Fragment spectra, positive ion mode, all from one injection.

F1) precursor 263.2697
104.9923 : 68
132.1385 : 1000 [C7H18NO+ loss of C7H17NO]
Best ion formula, uncertain: C14H35N2O2+. Confidence 0.74. It comes off at 2012 s.

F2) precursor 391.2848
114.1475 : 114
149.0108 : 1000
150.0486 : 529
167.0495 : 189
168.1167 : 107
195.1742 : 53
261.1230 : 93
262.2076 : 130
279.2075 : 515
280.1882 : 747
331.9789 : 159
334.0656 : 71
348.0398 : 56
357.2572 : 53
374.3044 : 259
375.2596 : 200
Best ion formula, uncertain: C24H39O4+. Some main peaks are unassigned, so the spectrum may be mixed. It comes off at 2013 s.

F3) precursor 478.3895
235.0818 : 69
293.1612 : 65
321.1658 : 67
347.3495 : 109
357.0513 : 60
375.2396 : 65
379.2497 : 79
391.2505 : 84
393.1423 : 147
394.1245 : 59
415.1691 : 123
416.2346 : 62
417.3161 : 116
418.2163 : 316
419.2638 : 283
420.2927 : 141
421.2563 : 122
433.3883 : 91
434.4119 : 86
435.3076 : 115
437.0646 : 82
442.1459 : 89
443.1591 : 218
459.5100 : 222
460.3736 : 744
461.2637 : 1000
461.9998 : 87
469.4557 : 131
Best ion formula, uncertain: C29H52NO4+. It comes off at 2015 s.

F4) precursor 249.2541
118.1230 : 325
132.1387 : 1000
Small ions: 132.1387 C7H18NO+, 118.1230 C6H16NO+. It comes off at 2017 s.

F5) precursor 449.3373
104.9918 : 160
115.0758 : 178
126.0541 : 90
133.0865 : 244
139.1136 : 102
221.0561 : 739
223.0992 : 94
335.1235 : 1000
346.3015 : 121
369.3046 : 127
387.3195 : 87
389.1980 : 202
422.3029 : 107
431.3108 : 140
Best ion formula, uncertain: C26H45N2O4+. A better scan would help confirm this. It comes off at 2017 s.

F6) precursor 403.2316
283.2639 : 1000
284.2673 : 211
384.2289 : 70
Best ion formula, uncertain: C20H35O8+. A better scan would help confirm this. Confidence 0.65. It comes off at 2023 s.

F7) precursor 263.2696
104.9924 : 86
132.1386 : 1000 [C7H18NO+ loss of C7H17NO]
Best ion formula, uncertain: C14H35N2O2+. Confidence 0.74. It comes off at 2025 s.

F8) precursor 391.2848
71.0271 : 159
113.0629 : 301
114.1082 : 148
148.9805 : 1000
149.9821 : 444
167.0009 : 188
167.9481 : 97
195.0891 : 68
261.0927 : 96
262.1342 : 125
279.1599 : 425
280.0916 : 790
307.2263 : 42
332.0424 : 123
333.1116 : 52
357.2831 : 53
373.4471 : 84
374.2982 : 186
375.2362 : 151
C24H39O4+; most likely C24H38O4 as [M+H]+. No structure assigned. Some main peaks are unassigned, so the spectrum may be mixed. It comes off at 2027 s.

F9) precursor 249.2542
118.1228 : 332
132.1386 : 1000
Small ions: 132.1386 C7H18NO+, 118.1228 C6H16NO+. It comes off at 2029 s.

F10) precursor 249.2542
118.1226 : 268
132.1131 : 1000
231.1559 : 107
Small ions: 118.1226 C6H16NO+. It comes off at 2030 s.

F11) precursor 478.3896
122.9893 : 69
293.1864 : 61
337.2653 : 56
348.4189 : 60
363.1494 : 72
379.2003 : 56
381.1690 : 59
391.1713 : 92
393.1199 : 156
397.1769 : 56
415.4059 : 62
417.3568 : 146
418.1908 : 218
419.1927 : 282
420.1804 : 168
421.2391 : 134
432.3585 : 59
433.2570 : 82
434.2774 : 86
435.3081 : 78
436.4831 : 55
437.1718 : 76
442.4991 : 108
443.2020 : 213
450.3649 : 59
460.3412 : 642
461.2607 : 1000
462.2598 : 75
Best ion formula, uncertain: C29H52NO4+. A better scan would help confirm this. Some main peaks are unassigned, so the spectrum may be mixed. It comes off at 2031 s.

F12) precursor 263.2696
104.9924 : 70
132.1386 : 1000 [C7H18NO+ loss of C7H17NO]
Best ion formula, uncertain: C14H35N2O2+. Confidence 0.74. It comes off at 2034 s.

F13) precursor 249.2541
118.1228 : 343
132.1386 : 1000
Small ions: 132.1386 C7H18NO+, 118.1228 C6H16NO+. It comes off at 2038 s.

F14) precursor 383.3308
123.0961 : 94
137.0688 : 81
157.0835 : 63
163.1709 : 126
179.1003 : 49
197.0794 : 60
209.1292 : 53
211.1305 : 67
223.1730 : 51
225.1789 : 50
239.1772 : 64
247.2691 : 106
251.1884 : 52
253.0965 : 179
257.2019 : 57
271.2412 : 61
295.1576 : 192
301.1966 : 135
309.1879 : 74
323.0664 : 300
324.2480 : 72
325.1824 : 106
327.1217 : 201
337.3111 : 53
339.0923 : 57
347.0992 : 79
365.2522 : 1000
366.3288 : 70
Best ion formula, uncertain: C27H43O+. A better scan would help confirm this. It comes off at 2041 s.

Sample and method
Instrument: LTQ Velos ETD
Study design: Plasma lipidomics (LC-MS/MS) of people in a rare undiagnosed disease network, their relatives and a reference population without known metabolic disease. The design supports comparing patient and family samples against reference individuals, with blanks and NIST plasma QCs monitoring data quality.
Method: LC-MS/MS lipidomics positive mode
Run type: blank
Data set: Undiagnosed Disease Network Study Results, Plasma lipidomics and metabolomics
